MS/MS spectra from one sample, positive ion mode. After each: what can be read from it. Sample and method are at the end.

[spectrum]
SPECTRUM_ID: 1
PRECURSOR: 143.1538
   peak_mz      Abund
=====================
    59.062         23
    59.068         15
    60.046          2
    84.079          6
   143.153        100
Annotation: Neutral losses: C3H9N to 84.079. Ion formula probably C8H19N2+. Another ion of the same compound would help confirm this. Elutes at 0.8 min.

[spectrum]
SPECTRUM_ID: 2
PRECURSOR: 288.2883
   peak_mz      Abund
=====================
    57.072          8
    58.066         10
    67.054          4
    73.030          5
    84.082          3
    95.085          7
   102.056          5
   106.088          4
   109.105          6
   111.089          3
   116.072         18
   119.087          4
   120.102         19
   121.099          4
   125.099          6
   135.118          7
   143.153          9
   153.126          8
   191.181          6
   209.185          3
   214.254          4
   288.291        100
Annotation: Peaks explained: 214.254 C14H32N+, 135.118 C10H15+, 120.102 C5H14NO2+, 95.085 C7H11+. Ion formula probably C17H38NO2+. Elutes at 0.8 min.

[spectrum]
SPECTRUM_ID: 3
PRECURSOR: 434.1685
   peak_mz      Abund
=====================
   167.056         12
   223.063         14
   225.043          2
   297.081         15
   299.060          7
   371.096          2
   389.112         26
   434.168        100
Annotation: Likely siloxane background ion. Confidence 0.95. Elutes at 1.4 min.

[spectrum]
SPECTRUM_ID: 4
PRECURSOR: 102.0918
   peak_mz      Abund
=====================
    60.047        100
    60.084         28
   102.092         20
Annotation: Ion formula probably C5H12NO+. This scan alone may not settle the call. Much of the strong signal is not assigned to this ion. Elutes at 1.6 min.

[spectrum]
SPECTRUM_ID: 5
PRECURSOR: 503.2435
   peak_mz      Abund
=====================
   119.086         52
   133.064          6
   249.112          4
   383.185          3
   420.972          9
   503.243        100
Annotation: Fragments with one fitting formula: 119.086 C9H11+. Candidate ion formulas, none certain: C31H35O6+ (79% of fragment height); C22H40NaO11+ (84% of fragment height). Elutes at 1.7 min.

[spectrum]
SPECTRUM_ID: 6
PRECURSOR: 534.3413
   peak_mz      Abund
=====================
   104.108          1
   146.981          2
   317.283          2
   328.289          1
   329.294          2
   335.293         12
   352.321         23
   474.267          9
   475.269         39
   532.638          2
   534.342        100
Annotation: Neutral losses: C3H9N to 475.269. Candidate ion formulas, none certain: C30H48NO7+ (75% of fragment height). Elutes at 2.1 min.

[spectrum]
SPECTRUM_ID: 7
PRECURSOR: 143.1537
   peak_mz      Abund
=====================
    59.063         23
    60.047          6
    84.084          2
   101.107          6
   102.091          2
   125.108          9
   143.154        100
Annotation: Neutral losses: C3H6 to 101.107. Ion formula probably C8H19N2+. This spectrum alone may not be enough to confirm it. Elutes at 2.4 min.

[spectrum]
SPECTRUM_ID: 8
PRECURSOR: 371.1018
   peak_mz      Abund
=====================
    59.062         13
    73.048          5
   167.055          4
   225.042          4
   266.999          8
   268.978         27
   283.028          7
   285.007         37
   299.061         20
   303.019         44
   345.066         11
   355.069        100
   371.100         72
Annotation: Likely siloxane background ion. Confidence 0.95. Elutes at 3.1 min.

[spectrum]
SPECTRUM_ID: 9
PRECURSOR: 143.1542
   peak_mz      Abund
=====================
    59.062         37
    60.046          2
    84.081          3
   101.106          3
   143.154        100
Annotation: Assigned ions: 101.106 C5H13N2+, 84.081 C5H10N+. C8H19N2+; most likely C8H18N2 as [M+H]+. No structure assigned. Elutes at 3.4 min.

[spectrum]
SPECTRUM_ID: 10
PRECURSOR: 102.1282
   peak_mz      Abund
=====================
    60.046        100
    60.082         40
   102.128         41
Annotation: Neutral losses: C3H6 to 60.082. Ion formula probably C6H16N+. Much of the strong signal is not assigned to this ion. Elutes at 4.2 min.

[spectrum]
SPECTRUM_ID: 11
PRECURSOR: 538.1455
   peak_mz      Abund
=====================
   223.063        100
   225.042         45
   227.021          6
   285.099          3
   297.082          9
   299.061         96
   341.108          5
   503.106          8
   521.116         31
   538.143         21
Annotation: Likely siloxane background ion. Confidence 0.95. Elutes at 4.4 min.

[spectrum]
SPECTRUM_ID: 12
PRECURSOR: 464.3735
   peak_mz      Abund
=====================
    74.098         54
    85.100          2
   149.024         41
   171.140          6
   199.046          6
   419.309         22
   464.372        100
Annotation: Fragments: 149.024 C8H5O3+, 74.098 C4H12N+. Ion formula probably C28H50NO4+. Confidence 0.89. Elutes at 4.8 min.

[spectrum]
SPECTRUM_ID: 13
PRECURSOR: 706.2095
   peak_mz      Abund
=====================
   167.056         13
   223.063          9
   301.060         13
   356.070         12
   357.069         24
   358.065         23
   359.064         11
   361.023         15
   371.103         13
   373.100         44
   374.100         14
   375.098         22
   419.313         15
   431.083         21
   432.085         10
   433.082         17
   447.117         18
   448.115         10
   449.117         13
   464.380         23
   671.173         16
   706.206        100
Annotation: Neutral losses: H2O + NH3 to 671.173. Candidate ion formulas, none certain: C36H36NO14+ (89% of fragment height). Elutes at 4.8 min.

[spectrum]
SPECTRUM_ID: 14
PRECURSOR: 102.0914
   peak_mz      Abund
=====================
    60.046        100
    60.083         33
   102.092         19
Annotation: Neutral losses: C3H6 to 60.046. Ion formula probably C5H12NO+. Confidence 0.80. Elutes at 5.3 min.

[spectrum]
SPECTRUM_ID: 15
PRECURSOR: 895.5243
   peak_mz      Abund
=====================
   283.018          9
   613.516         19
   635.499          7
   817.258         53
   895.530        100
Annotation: Ion formula probably C46H81NaO13P+. Elutes at 5.5 min.

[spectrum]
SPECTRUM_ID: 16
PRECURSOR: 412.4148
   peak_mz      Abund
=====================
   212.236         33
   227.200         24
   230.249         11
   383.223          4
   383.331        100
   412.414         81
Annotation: Assigned ions: 230.249 C14H32NO+, 227.200 C14H27O2+, 212.236 C14H30N+. Ion formula probably C26H54NO2+. Elutes at 5.9 min.

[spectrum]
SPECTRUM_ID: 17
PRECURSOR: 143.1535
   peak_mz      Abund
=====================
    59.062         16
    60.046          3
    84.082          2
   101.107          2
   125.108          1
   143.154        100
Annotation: Neutral losses: C3H6 to 101.107. Main product ions: 101.107 C5H13N2+, 84.082 C5H10N+. C8H19N2+; most likely C8H18N2 as [M+H]+. No structure assigned. Elutes at 5.9 min.

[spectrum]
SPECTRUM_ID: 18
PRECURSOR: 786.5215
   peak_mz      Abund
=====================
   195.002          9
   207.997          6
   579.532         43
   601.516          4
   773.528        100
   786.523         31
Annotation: Ion formula probably C40H78NNaO10P+. Another ion of the same compound would help confirm this. Much of the strong signal is not assigned to this ion. Elutes at 6.2 min.

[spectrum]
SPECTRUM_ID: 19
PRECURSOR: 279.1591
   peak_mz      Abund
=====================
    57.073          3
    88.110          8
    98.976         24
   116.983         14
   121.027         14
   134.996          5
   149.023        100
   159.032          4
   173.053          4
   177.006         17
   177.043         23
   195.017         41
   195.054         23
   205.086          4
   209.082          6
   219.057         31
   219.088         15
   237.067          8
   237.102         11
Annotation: Main product ions: 149.023 C8H5O3+, 121.027 C7H5O2+. C16H23O4+; most likely C16H22O4 as [M+H]+. No structure assigned. Much of the strong signal is not assigned to this ion. Elutes at 6.6 min.

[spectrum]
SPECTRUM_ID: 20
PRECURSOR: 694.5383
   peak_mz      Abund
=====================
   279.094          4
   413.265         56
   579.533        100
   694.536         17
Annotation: Composition C37H77NO8P+; not identified further. Elutes at 6.6 min.

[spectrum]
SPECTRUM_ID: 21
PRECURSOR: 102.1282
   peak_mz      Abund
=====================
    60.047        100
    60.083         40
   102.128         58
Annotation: Ion formula probably C6H16N+. Much of the strong signal is not assigned to this ion. Elutes at 6.6 min.

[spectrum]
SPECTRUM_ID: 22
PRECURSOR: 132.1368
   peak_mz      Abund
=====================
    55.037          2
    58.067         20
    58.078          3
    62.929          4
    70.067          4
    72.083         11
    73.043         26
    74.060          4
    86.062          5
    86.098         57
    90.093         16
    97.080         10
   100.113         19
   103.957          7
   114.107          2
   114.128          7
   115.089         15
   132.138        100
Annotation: Neutral losses: H2O to 114.128. Fragments with one fitting formula: 114.128 C7H16N+, 74.060 C3H8NO+. Elutes at 6.6 min.

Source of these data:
Run type: pooled QC
Dataset: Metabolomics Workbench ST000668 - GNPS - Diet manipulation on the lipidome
